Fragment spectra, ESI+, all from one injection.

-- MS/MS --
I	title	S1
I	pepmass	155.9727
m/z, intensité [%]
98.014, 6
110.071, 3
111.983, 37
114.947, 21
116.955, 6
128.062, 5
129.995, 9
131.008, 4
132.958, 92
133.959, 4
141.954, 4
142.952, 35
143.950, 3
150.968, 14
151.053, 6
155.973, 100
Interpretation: Reads as inorganic or metal-containing ion. Estimated probability 0.80. Retention 28 s.

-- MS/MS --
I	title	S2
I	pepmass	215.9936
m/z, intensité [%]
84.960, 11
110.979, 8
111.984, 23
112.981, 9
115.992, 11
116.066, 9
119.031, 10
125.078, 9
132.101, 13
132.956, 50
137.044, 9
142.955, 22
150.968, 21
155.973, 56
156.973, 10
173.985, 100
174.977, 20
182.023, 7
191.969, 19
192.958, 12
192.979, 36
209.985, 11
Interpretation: Reads as inorganic or metal-containing ion. Estimated probability 0.80. Retention 28 s.

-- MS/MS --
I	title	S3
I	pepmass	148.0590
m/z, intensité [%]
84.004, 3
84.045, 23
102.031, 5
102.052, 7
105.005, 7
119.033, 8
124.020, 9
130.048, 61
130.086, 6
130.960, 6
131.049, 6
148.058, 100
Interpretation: Mass differences fit H2O to 130.048, CH2O2 to 102.052. No formula scored well. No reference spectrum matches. Retention 29 s.

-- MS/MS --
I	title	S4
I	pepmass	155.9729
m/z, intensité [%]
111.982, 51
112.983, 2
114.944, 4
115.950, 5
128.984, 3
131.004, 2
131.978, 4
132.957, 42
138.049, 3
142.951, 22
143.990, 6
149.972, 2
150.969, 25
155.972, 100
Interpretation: Reads as inorganic or metal-containing ion. Estimated probability 0.80. Retention 29 s.

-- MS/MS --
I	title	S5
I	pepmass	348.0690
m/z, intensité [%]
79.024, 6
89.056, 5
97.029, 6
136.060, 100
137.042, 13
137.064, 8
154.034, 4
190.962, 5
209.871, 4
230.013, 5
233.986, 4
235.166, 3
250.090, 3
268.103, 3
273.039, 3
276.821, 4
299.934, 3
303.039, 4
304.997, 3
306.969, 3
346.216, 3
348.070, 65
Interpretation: Tentatively adenosine 5'-monophosphate, Nc1ncnc2c1ncn2C1OC(COP(=O)(O)O)C(O)C1O or a related isomer (C10H14N5O7P, [M+H]+). Estimated probability 0.57. Retention 29 s.
Possible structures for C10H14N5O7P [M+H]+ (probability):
- 0.33 adenosine 5'-monophosphate, Nc1ncnc2c1ncn2C1OC(COP(=O)(O)O)C(O)C1O
- 0.13 2'-Adenylic acid, Nc1ncnc2c1ncn2C1OC(CO)C(O)C1OP(=O)(O)O
- 0.05 3'-AMP, Nc1ncnc2c1ncn2C1OC(CO)C(OP(=O)(O)O)C1O
- 0.04 N=c1ncn(C2OC(COP(=O)(O)O)C(O)C2O)c2nc[nH]c12
- 0.45 not listed

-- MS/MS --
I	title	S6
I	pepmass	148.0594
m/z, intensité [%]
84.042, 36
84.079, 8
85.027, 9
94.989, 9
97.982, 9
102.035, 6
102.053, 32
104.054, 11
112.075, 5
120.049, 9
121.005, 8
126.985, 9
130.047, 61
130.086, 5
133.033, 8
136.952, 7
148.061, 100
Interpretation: Composition C5H10NO4+; not identified further. This scan alone may not settle the call. Retention 30 s.

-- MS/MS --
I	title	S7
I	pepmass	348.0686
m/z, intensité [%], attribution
84.959, 4, 
97.028, 7, C5H5O2+
135.000, 5, 
136.059, 100, C4H10NO4+
137.045, 13, C5H5N4O+
140.039, 6, 
178.069, 5, 
186.993, 4, 
204.881, 5, 
230.075, 4, 
231.115, 7, 
256.885, 4, 
258.976, 4, 
301.056, 4, 
306.858, 8, 
308.023, 6, 
315.959, 5, 
319.006, 6, 
330.280, 7, 
332.103, 4, 
346.003, 4, 
348.070, 82, C10H15N5O7P+ (precursor)
Interpretation: Tentatively adenosine 5'-monophosphate, Nc1ncnc2c1ncn2C1OC(COP(=O)(O)O)C(O)C1O or a related isomer (C10H14N5O7P, [M+H]+). Estimated probability 0.57. Retention 31 s.
Possible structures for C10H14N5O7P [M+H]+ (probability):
- 0.33 adenosine 5'-monophosphate, Nc1ncnc2c1ncn2C1OC(COP(=O)(O)O)C(O)C1O
- 0.18 2'-Adenylic acid, Nc1ncnc2c1ncn2C1OC(CO)C(O)C1OP(=O)(O)O
- 0.06 3'-AMP, Nc1ncnc2c1ncn2C1OC(CO)C(OP(=O)(O)O)C1O
- 0.05 N=c1ncn(C2OC(COP(=O)(O)O)C(O)C2O)c2nc[nH]c12
- 0.05 Alpha-adenosine monophosphate, Nc1ncnc2ncn(C3OC(COP(=O)(O)O)C(O)C3O)c12
- 0.33 not listed

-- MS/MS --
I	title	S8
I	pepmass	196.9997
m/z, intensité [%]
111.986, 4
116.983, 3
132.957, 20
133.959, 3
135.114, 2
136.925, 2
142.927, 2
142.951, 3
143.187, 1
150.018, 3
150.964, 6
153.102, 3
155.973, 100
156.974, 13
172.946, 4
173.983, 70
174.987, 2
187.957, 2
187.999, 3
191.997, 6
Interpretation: Reads as inorganic or metal-containing ion. Estimated probability 0.80. Retention 32 s.

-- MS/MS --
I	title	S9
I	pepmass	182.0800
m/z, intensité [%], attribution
91.054, 4, C7H7+ benzyl/tropylium
97.969, 4, 
98.974, 6, 
119.047, 5, 
123.042, 15, 
126.059, 2, 
136.075, 56, C8H10NO+ tyrosine immonium
137.060, 2, 
137.081, 6, 
139.961, 3, 
140.000, 3, 
141.959, 16, 
145.003, 2, 
147.041, 6, 
157.977, 2, 
158.011, 3, 
159.951, 3, 
159.967, 8, 
162.990, 2, 
163.013, 2, 
165.053, 68, C9H9O3+ (NH3 lost)
182.080, 100, C9H12NO3+ (precursor)
Interpretation: [M+H]+ of C9H11NO3: Tyrosine, NC(Cc1ccc(O)cc1)C(=O)O. This scan alone may not settle the call. Estimated probability 0.91. Retention 33 s.
Possible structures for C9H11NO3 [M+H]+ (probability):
- 0.91 Tyrosine, NC(Cc1ccc(O)cc1)C(=O)O
- 0.09 not listed

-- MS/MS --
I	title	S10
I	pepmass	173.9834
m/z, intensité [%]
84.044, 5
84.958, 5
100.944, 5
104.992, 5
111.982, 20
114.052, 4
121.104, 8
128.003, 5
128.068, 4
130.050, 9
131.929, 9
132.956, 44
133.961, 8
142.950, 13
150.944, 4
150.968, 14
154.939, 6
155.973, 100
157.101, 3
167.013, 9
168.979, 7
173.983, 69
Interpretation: Reads as inorganic or metal-containing ion. Estimated probability 0.80. Retention 33 s.

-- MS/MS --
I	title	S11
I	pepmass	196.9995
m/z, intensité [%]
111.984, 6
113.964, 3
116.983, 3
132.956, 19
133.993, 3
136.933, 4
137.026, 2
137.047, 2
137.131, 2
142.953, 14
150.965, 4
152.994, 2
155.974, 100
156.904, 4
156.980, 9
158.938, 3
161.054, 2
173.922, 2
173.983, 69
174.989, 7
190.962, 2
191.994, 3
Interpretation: Reads as inorganic or metal-containing ion. Estimated probability 0.80. Retention 33 s.

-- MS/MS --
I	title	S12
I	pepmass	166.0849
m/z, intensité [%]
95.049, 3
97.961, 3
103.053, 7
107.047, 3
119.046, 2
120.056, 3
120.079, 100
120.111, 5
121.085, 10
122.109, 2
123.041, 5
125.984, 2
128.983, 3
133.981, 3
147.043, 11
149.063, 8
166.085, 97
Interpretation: Best ion formula, uncertain: C9H12NO2+. This scan alone may not settle the call. Retention 33 s.

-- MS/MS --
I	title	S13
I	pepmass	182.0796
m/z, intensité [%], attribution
86.092, 3, 
91.051, 2, 
97.968, 6, 
98.974, 8, 
102.052, 2, 
107.860, 2, 
119.051, 5, 
122.049, 2, 
123.042, 21, 
136.074, 85, C8H10NO+ tyrosine immonium
137.081, 5, 
139.965, 2, 
141.957, 8, 
144.977, 3, 
147.042, 18, 
158.014, 3, 
159.968, 5, 
160.964, 2, 
165.053, 65, C9H9O3+ (NH3 lost)
166.056, 8, 
167.066, 2, 
182.081, 100, C9H12NO3+ (precursor)
Interpretation: [M+H]+ of C9H11NO3: Tyrosine, NC(Cc1ccc(O)cc1)C(=O)O. Class: Carboxylic acids and derivatives. This scan alone may not settle the call. Estimated probability 0.91. Retention 34 s.
Possible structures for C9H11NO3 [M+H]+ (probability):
- 0.91 Tyrosine, NC(Cc1ccc(O)cc1)C(=O)O
- 0.09 not listed

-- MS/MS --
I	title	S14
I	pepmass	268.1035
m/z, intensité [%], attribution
106.053, 9, 
120.912, 5, 
123.092, 7, C7H11N2+
136.060, 100, 
137.051, 12, 
146.994, 6, 
168.927, 7, 
185.188, 4, 
189.002, 5, 
194.957, 3, 
197.136, 7, 
223.010, 5, 
224.953, 6, 
233.019, 8, 
233.150, 6, 
251.008, 6, 
251.168, 5, 
266.250, 6, 
268.102, 26, C10H14N5O4+ (precursor)
Interpretation: Likely formula C10H13N5O4 ([M+H]+, ion C10H14N5O4+). This scan alone may not settle the call. Estimated probability 0.80. Retention 34 s.
Possible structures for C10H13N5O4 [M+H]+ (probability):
- 0.30 Adenosine, Nc1ncnc2c1ncn2C1OC(CO)C(O)C1O
- 0.70 not listed

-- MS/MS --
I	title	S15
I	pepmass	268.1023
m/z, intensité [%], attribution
94.108, 9, 
109.103, 9, 
119.033, 13, C4H7O4+
131.001, 10, 
136.060, 100, 
137.045, 19, C5H5N4O+
137.066, 8, 
137.961, 7, 
145.045, 12, 
163.050, 5, C8H7N2O2+
180.982, 7, 
184.968, 8, 
186.006, 5, 
206.990, 7, 
221.008, 14, 
242.980, 7, 
245.003, 13, 
247.911, 6, 
249.012, 7, 
268.102, 80, C10H14N5O4+ (precursor)
Interpretation: Likely formula C10H13N5O4 ([M+H]+, ion C10H14N5O4+). This scan alone may not settle the call. Estimated probability 0.77. Retention 36 s.
Possible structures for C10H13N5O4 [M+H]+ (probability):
- 0.30 Adenosine, Nc1ncnc2c1ncn2C1OC(CO)C(O)C1O
- 0.70 not listed

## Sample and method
Species: Mus musculus
Acquired on: Bruker impact HD (Q-TOF)
Time: embryonic day 15.5
Project: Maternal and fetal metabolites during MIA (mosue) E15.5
